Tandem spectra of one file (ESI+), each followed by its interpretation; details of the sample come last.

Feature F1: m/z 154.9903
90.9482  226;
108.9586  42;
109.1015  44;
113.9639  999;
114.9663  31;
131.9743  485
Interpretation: Reads as inorganic or metal-containing ion. tR 2.6 min.

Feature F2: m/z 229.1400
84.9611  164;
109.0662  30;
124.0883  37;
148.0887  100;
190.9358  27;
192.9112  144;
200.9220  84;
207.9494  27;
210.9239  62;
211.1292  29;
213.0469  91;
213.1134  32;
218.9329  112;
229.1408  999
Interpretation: Losses from the precursor: H2O to 211.1292. tR 2.3 min.

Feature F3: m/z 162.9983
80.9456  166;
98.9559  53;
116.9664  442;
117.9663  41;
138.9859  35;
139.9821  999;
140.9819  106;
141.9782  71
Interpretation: Reads as inorganic or metal-containing ion. tR 2.6 min.

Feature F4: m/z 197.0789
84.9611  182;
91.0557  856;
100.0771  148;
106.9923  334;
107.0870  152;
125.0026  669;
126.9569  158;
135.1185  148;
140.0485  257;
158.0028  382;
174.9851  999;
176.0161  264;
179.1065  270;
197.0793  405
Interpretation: Ion formula probably C8H14NaO4+. A better scan would help confirm this. Much of the strong signal is not assigned to this ion. tR 2.3 min.

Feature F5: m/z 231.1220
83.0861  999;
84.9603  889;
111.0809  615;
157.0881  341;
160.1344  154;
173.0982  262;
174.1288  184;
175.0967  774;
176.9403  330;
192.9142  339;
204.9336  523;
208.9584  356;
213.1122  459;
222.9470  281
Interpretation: Losses from the precursor: H2O to 213.1122. Fragments with one fitting formula: 83.0861 C6H11+. tR 2.2 min.

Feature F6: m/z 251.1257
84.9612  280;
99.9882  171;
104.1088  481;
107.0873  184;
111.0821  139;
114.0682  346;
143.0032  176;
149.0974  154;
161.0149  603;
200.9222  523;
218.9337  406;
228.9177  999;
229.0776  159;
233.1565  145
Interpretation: Unassigned. tR 2.7 min.

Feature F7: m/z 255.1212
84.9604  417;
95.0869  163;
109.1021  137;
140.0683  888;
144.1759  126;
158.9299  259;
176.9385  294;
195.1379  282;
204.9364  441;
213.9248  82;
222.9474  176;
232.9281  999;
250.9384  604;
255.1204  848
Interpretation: Ion formula probably C11H20NaO5+. This ion alone may not settle the call. Much of the strong signal is not assigned to this ion. tR 2.7 min.

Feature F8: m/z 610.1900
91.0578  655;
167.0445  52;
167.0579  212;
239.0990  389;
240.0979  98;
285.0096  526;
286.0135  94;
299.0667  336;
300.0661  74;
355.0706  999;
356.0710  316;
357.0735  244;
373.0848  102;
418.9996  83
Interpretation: Reads as siloxane background ion. tR 2.6 min.

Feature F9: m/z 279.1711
86.0969  138 = C5H12N+;
120.0810  999 = C8H10N+;
121.0844  102;
132.1019  43 = C6H14NO2+;
149.0254  104;
200.9194  34;
228.9134  31;
256.9120  37;
279.1723  55 = precursor
Interpretation: Tentatively H-Phe-Leu-OH, CC(C)CC(NC(=O)C(N)Cc1ccccc1)C(=O)O or a related isomer (C15H22N2O3, [M+H]+). Class: Carboxylic acids and derivatives. tR 2.2 min.

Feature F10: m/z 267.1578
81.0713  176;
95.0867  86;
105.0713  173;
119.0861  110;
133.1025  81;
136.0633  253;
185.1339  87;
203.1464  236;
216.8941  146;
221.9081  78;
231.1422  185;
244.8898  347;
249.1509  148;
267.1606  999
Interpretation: The ion is C15H23O4+. A better scan would help confirm this. tR 2.4 min.

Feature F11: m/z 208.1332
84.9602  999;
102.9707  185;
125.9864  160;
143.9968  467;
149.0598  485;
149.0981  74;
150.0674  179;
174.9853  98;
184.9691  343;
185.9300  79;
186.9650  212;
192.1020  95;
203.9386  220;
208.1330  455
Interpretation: Ion formula probably C12H18NO2+. A better scan would help confirm this. Much of the strong signal is not assigned to this ion. tR 2.5 min.

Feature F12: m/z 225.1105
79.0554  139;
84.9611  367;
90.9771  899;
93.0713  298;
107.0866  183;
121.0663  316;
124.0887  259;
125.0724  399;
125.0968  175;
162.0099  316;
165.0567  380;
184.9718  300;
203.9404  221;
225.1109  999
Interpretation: Ion formula probably C10H18NaO4+. The call may need more than this one scan. tR 2.5 min.

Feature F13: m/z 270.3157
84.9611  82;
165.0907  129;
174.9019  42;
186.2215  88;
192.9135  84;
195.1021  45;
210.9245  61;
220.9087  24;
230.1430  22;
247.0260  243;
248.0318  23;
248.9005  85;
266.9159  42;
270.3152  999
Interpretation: Ion formula probably C18H40N+. A better scan would help confirm this. tR 2.3 min.

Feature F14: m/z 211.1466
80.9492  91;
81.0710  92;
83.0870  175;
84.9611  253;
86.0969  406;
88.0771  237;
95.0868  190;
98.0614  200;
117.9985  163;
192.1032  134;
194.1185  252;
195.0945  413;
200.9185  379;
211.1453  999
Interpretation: Fragments with one fitting formula: 95.0868 C7H11+, 81.0710 C6H9+. tR 2.2 min.

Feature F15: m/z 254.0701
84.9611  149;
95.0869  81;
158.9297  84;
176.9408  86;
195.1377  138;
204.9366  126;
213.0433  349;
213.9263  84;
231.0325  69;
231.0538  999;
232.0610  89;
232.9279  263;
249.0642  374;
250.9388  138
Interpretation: Reads as metal adduct ion. A better scan would help confirm this. tR 2.3 min.

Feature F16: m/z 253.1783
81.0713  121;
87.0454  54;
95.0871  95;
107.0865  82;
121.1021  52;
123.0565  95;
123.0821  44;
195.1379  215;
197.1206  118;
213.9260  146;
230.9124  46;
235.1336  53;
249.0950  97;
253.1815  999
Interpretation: Ion formula probably C15H25O3+. A better scan would help confirm this. tR 2.7 min.

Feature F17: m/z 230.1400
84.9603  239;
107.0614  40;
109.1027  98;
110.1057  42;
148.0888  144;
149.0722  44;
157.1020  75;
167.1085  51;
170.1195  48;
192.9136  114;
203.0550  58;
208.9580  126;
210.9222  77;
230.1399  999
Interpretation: Ion formula probably C12H16N5+. The call may need more than this one scan. tR 2.6 min.

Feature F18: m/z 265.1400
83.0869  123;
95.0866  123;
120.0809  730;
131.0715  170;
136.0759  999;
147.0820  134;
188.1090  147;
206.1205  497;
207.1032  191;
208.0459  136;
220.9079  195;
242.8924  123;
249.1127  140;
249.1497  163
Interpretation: Fragments with one fitting formula: 131.0715 C6H11O3+. tR 2.2 min.

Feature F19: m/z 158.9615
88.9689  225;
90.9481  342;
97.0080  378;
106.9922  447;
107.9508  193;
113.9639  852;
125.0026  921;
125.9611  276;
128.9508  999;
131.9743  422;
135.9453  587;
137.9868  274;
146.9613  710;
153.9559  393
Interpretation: Reads as inorganic or metal-containing ion. tR 2.3 min.

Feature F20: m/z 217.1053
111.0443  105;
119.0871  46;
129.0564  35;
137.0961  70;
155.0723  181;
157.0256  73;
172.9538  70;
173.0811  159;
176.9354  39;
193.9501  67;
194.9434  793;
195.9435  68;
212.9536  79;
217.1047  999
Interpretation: Reads as inorganic or metal-containing ion. A better scan would help confirm this. tR 2.3 min.

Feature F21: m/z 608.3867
87.0453  108 = C4H7O2+;
89.0602  999 = C4H9O2+;
91.0537  42 = C7H7+;
91.0579  213;
133.0860  677 = C6H13O3+;
134.0908  39;
167.0576  102 = C8H9NO3+•;
177.1121  216 = C8H17O4+;
221.0885  48;
239.0952  210 = C15H13NO2+•;
285.0091  203;
299.0615  246 = C9H15O11+;
355.0698  457;
591.3655  103
Interpretation: Ion formula probably C26H58NO14+. Class: Organooxygen compounds. tR 2.5 min.

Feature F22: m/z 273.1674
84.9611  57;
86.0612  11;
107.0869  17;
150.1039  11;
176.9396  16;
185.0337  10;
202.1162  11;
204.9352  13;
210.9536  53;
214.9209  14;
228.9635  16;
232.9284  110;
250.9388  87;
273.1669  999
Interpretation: Reads as inorganic or metal-containing ion. tR 2.4 min.

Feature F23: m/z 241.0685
95.0503  33;
105.0338  999 = C7H5O+;
107.0869  37;
121.1022  30;
159.0674  142;
181.0497  539 = C9H9O4+ (loss of H5NaO2);
182.0518  36;
194.9432  324;
200.2032  42;
217.9597  293;
218.9612  36;
241.0678  503 = precursor
Interpretation: [M+Na]+ of C9H14O6, probably triacetin, CC(=O)OCC(COC(C)=O)OC(C)=O. tR 2.5 min.
Structure candidates for C9H14O6 [M+Na]+, most likely first: triacetin, CC(=O)OCC(COC(C)=O)OC(C)=O (0.71); 1,1-diacetyloxypropan-2-yl acetate, CC(=O)OC(C)C(OC(C)=O)OC(C)=O (0.05); other (0.24)

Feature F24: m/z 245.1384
79.0548  58 = C6H7+;
81.0713  47;
83.0869  104;
97.1016  465 = C7H13+;
107.0858  98 = C8H11+;
124.0870  999;
125.0962  525 = C8H13O+;
126.0995  69;
135.0823  50;
171.1039  115;
189.1120  539 = C9H17O4+ (loss of C3H4O);
190.1152  63;
227.1273  160 = C12H19O4+ (loss of H2O);
245.1380  497 = precursor
Interpretation: The ion is C12H21O5+. This ion alone may not settle the call. tR 2.6 min.

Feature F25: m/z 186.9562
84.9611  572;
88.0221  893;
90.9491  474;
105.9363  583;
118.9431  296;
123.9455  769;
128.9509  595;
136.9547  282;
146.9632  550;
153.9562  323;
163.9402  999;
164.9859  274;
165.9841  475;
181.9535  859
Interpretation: Reads as inorganic or metal-containing ion. tR 2.3 min.

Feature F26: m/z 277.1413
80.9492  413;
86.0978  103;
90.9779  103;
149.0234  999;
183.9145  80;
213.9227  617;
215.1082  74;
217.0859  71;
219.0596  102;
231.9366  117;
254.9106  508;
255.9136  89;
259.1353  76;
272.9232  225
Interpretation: Not annotated. tR 2.7 min.

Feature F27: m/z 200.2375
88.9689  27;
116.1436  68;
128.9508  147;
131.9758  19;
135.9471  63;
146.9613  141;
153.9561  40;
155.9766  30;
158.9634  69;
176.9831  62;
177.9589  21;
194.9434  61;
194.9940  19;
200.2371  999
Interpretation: Reads as inorganic or metal-containing ion. tR 2.4 min.

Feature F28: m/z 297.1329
133.0648  999 = C9H9O+;
134.0681  103;
161.0613  44;
232.9281  141;
250.9389  80;
297.1342  74 = precursor
Interpretation: Ion C15H21O6+, likely [M+H]+ of C15H20O6; structure open. tR 2.5 min.

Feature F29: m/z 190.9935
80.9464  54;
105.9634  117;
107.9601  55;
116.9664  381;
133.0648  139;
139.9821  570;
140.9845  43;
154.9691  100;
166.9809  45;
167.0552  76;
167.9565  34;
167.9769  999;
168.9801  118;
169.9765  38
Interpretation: Reads as inorganic or metal-containing ion. tR 2.4 min.

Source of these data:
Source given for the study: Homo sapiens
Mass spectrometer: Q Exactive
Preparation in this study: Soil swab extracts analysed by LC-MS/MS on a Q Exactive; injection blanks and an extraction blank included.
Sample: health: post rupture; material: soil beneath corpse left hip; setting: pine forest; treatment: corpse decomposition; time: 10 days since placement
Title: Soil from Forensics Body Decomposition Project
